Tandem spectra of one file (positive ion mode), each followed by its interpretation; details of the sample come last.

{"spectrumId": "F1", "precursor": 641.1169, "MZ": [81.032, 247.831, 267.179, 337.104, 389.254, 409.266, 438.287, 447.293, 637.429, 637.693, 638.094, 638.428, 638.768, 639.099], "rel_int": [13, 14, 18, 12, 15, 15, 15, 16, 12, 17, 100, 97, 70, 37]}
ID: Tentative composition C30H25O16+. This scan alone may not settle the call. Much of the strong signal is not assigned to this ion. RT 584 s.

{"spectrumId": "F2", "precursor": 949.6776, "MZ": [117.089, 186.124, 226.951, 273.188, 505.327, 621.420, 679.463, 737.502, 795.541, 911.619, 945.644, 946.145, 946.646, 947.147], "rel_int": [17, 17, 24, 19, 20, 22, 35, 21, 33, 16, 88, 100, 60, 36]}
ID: No confident formula. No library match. RT 588 s.

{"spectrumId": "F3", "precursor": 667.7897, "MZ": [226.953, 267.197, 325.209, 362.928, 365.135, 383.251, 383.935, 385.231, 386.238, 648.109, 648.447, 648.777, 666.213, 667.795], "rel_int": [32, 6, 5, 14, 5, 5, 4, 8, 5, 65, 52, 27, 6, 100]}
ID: Likely inorganic or metal-containing ion. This scan alone may not settle the call. RT 591 s.

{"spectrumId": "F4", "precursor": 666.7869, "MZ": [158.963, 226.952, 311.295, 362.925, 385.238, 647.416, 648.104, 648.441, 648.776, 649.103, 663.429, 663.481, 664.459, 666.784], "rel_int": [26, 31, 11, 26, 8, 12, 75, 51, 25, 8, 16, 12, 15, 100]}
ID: Likely inorganic or metal-containing ion. This scan alone may not settle the call. RT 591 s.

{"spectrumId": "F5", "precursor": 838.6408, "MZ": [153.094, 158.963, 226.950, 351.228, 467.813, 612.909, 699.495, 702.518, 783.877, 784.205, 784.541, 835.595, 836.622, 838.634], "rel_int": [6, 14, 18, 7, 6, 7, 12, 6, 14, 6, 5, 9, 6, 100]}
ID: Tentative composition C46H89NNaO10+. This ion alone may not settle the call. RT 592 s.

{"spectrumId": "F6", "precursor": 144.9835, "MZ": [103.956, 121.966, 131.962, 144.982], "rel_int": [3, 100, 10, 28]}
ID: Likely chromium adduct ion: CrC2H7NO3+. RT 592 s.

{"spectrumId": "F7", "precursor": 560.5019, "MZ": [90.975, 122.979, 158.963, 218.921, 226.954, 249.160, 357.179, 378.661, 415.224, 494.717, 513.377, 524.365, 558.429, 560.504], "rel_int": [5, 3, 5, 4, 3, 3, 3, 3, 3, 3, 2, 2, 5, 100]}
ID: Tentative composition C36H66NO3+. This scan alone may not settle the call. RT 594 s.

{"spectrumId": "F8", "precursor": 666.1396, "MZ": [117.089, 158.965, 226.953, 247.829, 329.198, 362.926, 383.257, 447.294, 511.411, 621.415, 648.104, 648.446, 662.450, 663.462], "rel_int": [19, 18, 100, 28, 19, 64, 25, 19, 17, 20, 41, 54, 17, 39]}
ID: Likely inorganic or metal-containing ion. This scan alone may not settle the call. RT 594 s.

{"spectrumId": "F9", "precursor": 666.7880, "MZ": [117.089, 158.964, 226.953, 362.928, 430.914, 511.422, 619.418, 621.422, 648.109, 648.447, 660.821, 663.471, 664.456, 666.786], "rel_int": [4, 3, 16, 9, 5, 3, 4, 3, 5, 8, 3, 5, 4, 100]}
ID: Likely inorganic or metal-containing ion. This scan alone may not settle the call. RT 595 s.

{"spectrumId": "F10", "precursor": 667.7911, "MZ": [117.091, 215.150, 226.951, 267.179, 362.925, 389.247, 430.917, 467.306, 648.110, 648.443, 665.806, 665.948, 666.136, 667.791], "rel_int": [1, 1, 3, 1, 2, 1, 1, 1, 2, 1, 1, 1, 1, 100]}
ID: Likely inorganic or metal-containing ion. This scan alone may not settle the call. RT 596 s.

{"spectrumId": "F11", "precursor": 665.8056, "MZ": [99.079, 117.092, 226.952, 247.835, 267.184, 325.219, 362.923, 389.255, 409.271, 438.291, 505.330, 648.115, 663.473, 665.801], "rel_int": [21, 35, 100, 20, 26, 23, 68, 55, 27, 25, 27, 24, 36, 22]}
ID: Likely inorganic or metal-containing ion. This scan alone may not settle the call. RT 596 s.

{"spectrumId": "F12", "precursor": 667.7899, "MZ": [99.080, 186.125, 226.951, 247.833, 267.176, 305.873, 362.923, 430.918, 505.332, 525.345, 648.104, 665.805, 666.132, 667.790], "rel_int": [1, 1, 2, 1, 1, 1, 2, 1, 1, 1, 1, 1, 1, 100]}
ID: Likely inorganic or metal-containing ion. This scan alone may not settle the call. RT 597 s.

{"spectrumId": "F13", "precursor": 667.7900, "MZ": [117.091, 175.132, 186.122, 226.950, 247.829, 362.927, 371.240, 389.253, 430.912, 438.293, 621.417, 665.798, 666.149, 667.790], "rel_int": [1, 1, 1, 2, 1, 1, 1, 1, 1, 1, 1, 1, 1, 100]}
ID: Likely inorganic or metal-containing ion. RT 598 s.

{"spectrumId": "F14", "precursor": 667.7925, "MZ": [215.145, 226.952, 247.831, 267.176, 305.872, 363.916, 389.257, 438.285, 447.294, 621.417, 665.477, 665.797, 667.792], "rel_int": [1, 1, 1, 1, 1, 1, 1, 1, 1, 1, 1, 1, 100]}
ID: Likely inorganic or metal-containing ion. This scan alone may not settle the call. RT 598 s.

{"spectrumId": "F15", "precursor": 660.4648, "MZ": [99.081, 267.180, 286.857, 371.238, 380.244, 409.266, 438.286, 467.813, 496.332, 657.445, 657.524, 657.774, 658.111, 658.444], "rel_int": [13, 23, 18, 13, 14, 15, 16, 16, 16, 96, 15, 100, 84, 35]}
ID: By mass alone: 99.081 C6H11O+. No confident formula. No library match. RT 598 s.

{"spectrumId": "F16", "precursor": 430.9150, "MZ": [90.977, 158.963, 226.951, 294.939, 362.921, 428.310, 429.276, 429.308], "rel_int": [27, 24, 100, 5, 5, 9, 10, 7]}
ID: Likely inorganic or metal-containing ion. RT 599 s.

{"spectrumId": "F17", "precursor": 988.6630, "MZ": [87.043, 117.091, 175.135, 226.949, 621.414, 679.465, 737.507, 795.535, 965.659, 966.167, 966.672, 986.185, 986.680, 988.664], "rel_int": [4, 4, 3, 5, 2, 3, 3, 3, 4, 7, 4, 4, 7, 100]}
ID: By mass alone: 117.091 C6H13O2+, 87.043 C4H7O2+. No confident formula. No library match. RT 600 s.

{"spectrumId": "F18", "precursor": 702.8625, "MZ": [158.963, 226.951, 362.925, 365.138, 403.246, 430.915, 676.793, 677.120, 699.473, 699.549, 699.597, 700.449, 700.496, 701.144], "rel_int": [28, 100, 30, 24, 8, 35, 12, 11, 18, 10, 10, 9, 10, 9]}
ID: Likely salt cluster ion: C10H6O16F6Na9+. This scan alone may not settle the call. RT 605 s.

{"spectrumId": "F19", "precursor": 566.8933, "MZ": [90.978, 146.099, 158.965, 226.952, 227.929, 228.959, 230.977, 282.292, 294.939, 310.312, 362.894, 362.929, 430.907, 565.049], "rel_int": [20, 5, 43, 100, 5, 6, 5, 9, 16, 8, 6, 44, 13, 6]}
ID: Likely inorganic or metal-containing ion. RT 606 s.

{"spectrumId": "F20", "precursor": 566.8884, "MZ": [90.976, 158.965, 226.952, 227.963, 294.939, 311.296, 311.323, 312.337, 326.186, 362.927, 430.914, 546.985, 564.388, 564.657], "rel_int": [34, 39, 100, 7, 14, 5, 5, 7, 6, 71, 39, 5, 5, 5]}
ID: Likely inorganic or metal-containing ion. RT 607 s.

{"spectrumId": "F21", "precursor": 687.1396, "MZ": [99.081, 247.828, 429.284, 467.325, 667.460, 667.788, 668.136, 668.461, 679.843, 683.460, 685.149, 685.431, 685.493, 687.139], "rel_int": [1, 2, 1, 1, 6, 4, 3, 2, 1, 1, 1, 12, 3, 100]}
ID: By mass alone: 99.081 C6H11O+. No confident formula. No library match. RT 609 s.

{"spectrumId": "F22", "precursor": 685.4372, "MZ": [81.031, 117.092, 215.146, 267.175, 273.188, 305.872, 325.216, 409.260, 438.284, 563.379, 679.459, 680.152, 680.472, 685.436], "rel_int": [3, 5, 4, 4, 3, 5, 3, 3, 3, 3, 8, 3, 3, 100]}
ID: Tentative composition C42H63NaO4P+. This ion alone may not settle the call. RT 613 s.

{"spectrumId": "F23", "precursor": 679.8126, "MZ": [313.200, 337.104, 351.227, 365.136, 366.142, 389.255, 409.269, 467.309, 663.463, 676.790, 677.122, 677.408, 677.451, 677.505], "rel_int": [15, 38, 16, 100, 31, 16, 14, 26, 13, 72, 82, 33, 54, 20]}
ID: No confident formula. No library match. RT 614 s.

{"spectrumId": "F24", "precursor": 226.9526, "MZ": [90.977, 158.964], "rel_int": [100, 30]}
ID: Likely salt cluster ion: C3HO4F3Na3+. RT 620 s.

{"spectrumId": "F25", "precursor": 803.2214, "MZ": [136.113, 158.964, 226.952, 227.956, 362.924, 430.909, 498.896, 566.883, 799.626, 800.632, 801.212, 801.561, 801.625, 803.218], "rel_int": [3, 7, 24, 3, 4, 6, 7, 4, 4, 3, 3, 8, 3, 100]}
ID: By mass alone: 136.113 C9H14N+. No confident formula. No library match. RT 621 s.

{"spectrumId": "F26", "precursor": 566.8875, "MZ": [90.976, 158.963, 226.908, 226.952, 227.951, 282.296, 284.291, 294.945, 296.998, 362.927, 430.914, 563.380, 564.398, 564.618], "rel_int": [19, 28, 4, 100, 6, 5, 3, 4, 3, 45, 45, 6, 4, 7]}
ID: Likely inorganic or metal-containing ion. RT 622 s.

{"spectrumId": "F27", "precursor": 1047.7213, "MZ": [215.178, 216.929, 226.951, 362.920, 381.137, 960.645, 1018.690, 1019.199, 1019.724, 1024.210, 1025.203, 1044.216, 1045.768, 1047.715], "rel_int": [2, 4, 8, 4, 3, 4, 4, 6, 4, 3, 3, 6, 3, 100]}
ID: Precursor loses CO to 1019.724. No confident formula. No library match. RT 624 s.

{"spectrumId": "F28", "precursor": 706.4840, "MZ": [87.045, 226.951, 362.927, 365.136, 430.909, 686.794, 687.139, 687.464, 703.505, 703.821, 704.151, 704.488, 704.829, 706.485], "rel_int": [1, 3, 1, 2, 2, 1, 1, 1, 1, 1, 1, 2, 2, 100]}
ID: By mass alone: 87.045 C4H7O2+. No confident formula. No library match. RT 628 s.

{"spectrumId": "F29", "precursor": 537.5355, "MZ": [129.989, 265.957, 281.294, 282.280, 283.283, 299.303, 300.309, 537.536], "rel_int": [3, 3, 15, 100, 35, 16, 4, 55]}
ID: Tentatively N-[2-(hexadecanoylamino)ethyl]hexadecanamide, CCCCCCCCCCCCCCCC(=O)NCCNC(=O)CCCCCCCCCCCCCCC or a related isomer (C34H68N2O2, [M+H]+). This scan alone may not settle the call. RT 628 s.
Peak assignments: 281.294 C18H37N2+ | 282.280 C18H36NO+ | 537.536 C34H69N2O2+ (precursor)
Ranked candidates for C34H68N2O2 [M+H]+: N-[2-(hexadecanoylamino)ethyl]hexadecanamide, CCCCCCCCCCCCCCCC(=O)NCCNC(=O)CCCCCCCCCCCCCCC 70% | something else 30%

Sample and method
Organism or sample type: Homo sapiens
Instrument: maXis
Material: feces
Study: Danone fermentation study
Keywords: fecal, fermentation, fermented foods
Accession: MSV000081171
